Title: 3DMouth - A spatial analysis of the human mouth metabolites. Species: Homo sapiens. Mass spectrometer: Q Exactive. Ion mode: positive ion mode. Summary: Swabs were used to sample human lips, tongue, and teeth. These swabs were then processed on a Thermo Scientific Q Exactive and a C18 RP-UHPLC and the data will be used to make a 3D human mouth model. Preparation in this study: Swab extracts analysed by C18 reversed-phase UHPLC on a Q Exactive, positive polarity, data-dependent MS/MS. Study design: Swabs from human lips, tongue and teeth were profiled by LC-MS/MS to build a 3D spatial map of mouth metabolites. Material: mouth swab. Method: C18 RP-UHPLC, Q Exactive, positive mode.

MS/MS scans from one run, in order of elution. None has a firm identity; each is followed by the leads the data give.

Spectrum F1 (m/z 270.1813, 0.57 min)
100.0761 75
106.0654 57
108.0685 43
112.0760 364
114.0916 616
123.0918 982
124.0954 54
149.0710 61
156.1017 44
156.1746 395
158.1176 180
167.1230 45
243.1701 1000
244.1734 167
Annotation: Fragment formulas: 243.1701 C12H23N2O3+, 156.1746 C10H22N+, 123.0918 C7H11N2+, 114.0916 C6H12NO+. Best ion formula, uncertain: C13H24N3O3+. Estimated probability 0.51.

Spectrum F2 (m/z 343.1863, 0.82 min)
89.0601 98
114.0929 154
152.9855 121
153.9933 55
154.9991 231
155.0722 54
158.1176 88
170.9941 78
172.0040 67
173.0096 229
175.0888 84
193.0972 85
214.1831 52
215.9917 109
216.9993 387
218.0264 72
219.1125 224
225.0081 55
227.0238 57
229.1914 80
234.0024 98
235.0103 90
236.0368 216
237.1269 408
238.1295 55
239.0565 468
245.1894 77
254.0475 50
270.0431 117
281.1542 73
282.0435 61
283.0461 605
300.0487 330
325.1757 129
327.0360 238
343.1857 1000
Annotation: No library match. No formula scored well. Neutral losses: H2O to 325.1757. Low-mass fragments fit 114.0929 C6H12NO+, 89.0601 C4H9O2+. Possible markers: 89.0601 (polyethylene glycol unit).

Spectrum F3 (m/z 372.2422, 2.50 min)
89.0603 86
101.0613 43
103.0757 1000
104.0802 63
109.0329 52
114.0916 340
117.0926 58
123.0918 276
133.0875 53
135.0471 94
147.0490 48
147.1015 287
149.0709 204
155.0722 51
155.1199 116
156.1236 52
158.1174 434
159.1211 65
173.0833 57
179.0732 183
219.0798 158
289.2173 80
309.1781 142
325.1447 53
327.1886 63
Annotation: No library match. No formula scored well. Low-mass fragments fit 117.0926 C6H13O2+, 89.0603 C4H9O2+.

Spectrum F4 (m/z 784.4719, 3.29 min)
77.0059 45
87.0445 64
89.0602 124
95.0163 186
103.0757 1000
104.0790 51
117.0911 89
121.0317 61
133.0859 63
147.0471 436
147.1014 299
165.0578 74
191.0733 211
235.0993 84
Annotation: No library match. No formula scored well. Low-mass fragments fit 89.0602 C4H9O2+, 87.0445 C4H7O2+.

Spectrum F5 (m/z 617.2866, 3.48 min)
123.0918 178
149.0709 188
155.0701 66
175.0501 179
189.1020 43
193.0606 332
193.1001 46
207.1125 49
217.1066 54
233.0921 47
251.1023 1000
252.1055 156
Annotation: Fragments: 251.1023 C12H15N2O4+, 193.0606 C9H9N2O3+. Best ion formula, uncertain: C30H41N4O10+. Estimated probability 0.84.

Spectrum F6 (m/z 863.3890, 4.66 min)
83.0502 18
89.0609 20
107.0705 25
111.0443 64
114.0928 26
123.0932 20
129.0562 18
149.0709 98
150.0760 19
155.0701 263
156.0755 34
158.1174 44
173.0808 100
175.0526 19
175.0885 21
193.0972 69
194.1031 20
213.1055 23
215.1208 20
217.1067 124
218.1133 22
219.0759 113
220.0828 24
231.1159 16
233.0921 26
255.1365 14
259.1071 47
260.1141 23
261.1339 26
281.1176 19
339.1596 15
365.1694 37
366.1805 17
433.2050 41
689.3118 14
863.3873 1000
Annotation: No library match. No formula scored well. Low-mass fragments fit 123.0932 C7H11N2+, 114.0928 C6H12NO+, 107.0705 C4H11O3+, 89.0609 C4H9O2+.

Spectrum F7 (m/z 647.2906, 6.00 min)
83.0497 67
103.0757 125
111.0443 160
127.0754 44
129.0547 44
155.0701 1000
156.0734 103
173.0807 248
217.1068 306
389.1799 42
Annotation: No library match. Tentative formulas, best first: C30H47O15+ (score 0.38, explains 92%).

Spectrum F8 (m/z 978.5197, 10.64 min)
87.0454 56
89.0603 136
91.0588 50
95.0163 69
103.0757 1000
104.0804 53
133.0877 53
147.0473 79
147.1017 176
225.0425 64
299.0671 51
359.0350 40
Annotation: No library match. No formula scored well. Low-mass fragments fit 89.0603 C4H9O2+, 87.0454 C4H7O2+.
